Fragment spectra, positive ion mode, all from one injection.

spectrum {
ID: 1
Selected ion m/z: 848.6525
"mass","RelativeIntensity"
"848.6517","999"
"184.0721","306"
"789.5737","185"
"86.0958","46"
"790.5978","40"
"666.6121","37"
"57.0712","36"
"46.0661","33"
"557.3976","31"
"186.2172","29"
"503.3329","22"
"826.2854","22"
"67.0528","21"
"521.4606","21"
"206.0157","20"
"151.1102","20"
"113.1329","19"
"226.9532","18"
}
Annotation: Likely formula C50H90NO7P ([M+H]+, ion C50H91NO7P+). Class: Glycerophospholipids.
Peak assignments: 86.0958 C5H12N+; 113.1329 C8H17+; 184.0721 C5H15NO4P+; 848.6517 C50H91NO7P+ precursor

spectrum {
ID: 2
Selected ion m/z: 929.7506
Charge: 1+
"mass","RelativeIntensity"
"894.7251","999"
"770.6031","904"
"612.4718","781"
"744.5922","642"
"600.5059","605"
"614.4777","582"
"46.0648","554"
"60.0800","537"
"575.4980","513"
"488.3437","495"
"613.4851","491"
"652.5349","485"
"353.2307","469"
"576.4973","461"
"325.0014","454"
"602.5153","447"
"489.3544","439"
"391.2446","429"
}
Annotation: Low-mass fragments fit 60.0800 C3H10N+, 46.0648 C2H8N+.

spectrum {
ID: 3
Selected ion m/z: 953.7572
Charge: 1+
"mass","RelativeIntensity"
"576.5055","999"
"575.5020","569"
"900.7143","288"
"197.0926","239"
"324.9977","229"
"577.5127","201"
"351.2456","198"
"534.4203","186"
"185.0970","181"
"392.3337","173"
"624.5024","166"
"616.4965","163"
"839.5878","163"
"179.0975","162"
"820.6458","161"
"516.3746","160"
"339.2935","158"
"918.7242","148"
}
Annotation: Ion formula probably C63H101O6+.

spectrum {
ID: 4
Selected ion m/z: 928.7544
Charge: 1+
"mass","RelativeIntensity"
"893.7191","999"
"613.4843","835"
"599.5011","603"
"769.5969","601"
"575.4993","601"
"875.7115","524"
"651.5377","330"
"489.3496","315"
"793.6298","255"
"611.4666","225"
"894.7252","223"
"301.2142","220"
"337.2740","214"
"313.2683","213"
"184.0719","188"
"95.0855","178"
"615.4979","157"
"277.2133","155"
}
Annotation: Mass differences fit H2O + NH3 to 893.7191. Low-mass fragments fit 95.0855 C7H11+.

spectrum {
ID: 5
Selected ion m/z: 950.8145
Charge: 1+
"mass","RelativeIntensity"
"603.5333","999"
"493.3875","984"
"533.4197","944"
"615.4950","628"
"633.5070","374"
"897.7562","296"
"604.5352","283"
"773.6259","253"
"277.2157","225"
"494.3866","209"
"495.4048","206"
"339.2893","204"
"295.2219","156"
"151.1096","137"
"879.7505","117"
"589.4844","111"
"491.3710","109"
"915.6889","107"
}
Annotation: Likely formula C61H104O6 ([M+NH4]+, ion C61H108NO6+).
Peak assignments: 277.2157 C18H29O2+; 339.2893 C21H39O3+; 491.3710 C30H51O5+; 493.3875 C30H53O5+; 495.4048 C30H55O5+; 533.4197 C33H57O5+; 589.4844 C40H63NO2+•; 603.5333 C39H71O4+; 615.4950 C39H67O5+; 633.5070 C39H69O6+

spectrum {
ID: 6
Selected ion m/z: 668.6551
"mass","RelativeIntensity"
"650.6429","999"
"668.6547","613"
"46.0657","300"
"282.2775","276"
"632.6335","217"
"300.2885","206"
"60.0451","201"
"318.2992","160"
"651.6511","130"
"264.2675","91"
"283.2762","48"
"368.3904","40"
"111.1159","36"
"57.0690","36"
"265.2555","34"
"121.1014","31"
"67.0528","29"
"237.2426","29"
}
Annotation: A weak lead: Cer 42:0;O3, C42H85NO4, [M+H]+.
Peak assignments: 46.0657 C2H8N+; 60.0451 C2H6NO+; 264.2675 C18H34N+; 282.2775 C18H36NO+; 300.2885 C18H38NO2+; 318.2992 C18H40NO3+; 632.6335 C42H82NO2+ loss of 2 H2O; 650.6429 C42H84NO3+ loss of H2O; 668.6547 C42H86NO4+ precursor

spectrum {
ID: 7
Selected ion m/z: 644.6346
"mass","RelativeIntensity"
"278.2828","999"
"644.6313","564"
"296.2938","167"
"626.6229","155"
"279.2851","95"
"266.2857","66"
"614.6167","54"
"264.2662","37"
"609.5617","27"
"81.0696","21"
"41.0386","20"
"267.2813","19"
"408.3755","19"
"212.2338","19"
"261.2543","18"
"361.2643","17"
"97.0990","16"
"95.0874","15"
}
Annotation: Mass differences fit H2O to 626.6229. Ranked ion formulas (unconfirmed): C43H82NO2+ (score 0.91, explains 49%). Under C43H82NO2+: peaks explained: 626.6229 C43H80NO+, 296.2938 C19H38NO+, 278.2828 C19H36N+.

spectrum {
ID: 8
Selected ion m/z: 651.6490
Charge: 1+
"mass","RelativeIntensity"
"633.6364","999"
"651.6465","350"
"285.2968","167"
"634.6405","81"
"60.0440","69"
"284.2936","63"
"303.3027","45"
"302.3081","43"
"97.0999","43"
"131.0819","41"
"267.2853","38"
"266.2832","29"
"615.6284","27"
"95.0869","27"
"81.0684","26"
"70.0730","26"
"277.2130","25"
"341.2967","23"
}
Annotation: Mass differences fit H2O to 633.6364. Low-mass fragments fit 60.0440 C2H6NO+. Ranked ion formulas (unconfirmed): C40H83N4O2+ (score 0.10, explains 18%).

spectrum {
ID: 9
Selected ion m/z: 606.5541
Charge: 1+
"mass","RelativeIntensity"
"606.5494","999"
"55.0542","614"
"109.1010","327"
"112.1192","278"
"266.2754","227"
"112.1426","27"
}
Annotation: Low-mass fragments fit 109.1010 C8H13+, 55.0542 C4H7+.

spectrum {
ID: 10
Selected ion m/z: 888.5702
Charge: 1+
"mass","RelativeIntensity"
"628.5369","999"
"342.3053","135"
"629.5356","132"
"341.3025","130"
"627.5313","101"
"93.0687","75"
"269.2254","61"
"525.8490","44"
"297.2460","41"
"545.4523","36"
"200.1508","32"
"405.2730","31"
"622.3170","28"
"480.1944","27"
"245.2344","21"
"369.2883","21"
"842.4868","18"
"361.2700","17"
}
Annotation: Ion formula probably C47H84O13P+. What was isolated is the M+1 isotope of that ion.

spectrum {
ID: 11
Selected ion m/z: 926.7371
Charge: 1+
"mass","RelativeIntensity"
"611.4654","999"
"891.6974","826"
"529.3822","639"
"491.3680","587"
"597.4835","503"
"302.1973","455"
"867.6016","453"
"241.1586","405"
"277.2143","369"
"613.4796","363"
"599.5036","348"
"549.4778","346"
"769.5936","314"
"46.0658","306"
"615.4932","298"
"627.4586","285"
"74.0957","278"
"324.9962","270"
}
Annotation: Mass differences fit H2O + NH3 to 891.6974. Low-mass fragments fit 74.0957 C4H12N+.

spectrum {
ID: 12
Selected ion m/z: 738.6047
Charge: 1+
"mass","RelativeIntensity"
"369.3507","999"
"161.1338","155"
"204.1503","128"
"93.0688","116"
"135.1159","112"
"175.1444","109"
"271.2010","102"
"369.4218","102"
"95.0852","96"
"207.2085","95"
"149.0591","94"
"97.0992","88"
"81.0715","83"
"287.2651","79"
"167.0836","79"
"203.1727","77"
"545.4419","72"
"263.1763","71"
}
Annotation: Low-mass fragments fit 135.1159 C10H15+, 95.0852 C7H11+.

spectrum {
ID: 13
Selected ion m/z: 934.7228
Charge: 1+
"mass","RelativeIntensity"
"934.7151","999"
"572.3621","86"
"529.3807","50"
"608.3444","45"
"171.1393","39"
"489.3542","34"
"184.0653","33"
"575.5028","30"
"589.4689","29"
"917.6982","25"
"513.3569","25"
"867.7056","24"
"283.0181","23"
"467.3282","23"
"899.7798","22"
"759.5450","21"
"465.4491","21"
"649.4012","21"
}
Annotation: Mass differences fit NH3 to 917.6982.

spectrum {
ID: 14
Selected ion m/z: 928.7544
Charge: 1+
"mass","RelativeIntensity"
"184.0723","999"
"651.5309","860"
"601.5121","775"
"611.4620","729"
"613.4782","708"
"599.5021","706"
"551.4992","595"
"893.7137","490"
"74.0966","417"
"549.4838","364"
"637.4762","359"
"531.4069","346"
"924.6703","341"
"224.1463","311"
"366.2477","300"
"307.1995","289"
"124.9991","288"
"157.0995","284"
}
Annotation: Low-mass fragments fit 74.0966 C4H12N+.

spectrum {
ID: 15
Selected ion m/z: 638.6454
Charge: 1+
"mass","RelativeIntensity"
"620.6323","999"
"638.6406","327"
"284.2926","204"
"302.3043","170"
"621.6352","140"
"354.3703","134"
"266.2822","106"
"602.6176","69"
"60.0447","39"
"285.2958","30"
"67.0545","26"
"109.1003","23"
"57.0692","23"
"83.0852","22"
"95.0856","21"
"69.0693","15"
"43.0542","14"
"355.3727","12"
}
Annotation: Probably Cer 41:0;O2, C41H83NO3, as [M+H]+.
Peak assignments: 302.3043 C18H40NO2+; 620.6323 C41H82NO2+ loss of H2O; 638.6406 C41H84NO3+ precursor

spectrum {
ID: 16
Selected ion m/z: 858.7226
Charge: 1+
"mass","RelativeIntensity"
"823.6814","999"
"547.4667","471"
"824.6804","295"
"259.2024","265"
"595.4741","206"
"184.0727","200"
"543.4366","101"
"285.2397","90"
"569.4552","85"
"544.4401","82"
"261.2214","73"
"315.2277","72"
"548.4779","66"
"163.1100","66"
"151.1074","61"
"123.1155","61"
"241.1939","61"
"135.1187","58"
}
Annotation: Low-mass fragments fit 151.1074 C5H15N2O3+.

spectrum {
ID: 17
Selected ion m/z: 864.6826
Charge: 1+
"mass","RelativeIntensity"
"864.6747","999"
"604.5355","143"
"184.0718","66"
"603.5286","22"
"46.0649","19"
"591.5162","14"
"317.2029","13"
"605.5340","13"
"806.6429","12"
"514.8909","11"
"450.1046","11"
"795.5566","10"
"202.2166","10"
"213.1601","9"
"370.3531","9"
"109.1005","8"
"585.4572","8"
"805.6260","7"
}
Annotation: Low-mass fragments fit 109.1005 C8H13+, 46.0649 C2H8N+.

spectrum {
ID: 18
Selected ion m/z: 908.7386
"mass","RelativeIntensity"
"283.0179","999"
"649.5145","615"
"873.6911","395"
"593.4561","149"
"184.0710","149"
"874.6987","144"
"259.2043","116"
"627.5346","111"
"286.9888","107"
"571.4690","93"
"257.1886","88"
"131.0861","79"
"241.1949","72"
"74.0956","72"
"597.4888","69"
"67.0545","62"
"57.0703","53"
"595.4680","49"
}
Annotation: Low-mass fragments fit 74.0956 C4H12N+, 67.0545 C5H7+, 57.0703 C4H9+.

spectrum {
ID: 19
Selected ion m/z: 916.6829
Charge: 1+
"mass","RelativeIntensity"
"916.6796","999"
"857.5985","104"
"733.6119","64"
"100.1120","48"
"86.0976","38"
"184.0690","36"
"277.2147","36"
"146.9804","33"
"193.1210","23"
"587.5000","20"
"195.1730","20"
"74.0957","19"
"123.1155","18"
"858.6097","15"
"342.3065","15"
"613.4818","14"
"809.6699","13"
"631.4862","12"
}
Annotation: Low-mass fragments fit 100.1120 C6H14N+, 74.0957 C4H12N+.

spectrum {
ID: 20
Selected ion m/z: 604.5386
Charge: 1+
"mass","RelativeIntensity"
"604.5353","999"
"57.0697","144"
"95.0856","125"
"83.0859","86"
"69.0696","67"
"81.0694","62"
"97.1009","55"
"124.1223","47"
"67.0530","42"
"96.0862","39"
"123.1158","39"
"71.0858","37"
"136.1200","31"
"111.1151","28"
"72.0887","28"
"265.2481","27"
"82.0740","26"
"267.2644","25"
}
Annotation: Low-mass fragments fit 97.1009 C7H13+, 95.0856 C7H11+, 83.0859 C6H11+, 81.0694 C6H9+, 71.0858 C5H11+, 69.0696 C5H9+, 57.0697 C4H9+.

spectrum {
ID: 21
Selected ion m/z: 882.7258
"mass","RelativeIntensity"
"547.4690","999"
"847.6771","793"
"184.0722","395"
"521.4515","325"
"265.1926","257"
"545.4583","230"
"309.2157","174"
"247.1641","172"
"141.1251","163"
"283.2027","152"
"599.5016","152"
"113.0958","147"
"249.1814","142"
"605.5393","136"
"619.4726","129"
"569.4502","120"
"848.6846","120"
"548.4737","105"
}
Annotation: Low-mass fragments fit 113.0958 C7H13O+.

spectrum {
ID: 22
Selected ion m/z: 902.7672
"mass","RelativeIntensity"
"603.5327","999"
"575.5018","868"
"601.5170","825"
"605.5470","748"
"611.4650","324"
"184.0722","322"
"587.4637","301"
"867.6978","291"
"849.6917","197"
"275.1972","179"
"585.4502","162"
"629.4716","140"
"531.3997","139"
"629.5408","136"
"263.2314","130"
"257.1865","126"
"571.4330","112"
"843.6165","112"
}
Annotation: Unknown.

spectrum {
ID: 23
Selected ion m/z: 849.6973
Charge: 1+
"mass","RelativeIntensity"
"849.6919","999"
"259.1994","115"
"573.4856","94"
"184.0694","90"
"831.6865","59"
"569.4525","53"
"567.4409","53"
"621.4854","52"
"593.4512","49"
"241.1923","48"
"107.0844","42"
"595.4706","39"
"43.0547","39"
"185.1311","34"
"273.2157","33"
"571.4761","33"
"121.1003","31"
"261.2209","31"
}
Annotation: Mass differences fit H2O to 831.6865. Low-mass fragments fit 121.1003 C9H13+, 43.0547 C3H7+.

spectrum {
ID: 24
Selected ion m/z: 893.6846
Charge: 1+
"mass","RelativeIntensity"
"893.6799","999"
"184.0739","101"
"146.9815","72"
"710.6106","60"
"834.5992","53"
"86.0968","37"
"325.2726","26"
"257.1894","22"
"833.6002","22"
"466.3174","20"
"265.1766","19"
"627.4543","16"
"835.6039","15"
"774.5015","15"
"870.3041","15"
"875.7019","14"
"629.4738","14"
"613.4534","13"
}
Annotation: Low-mass fragments fit 86.0968 C5H12N+.

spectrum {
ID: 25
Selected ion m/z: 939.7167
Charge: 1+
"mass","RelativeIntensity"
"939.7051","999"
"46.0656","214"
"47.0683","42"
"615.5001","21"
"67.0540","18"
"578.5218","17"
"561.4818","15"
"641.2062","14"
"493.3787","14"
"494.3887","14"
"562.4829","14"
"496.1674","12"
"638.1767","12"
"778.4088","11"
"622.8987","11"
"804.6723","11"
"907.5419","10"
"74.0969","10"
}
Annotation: Low-mass fragments fit 67.0540 C5H7+, 46.0656 C2H8N+.

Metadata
Organism or sample type: Homo sapiens
Mass spectrometer: 6545 Q-TOF LC/MS
Data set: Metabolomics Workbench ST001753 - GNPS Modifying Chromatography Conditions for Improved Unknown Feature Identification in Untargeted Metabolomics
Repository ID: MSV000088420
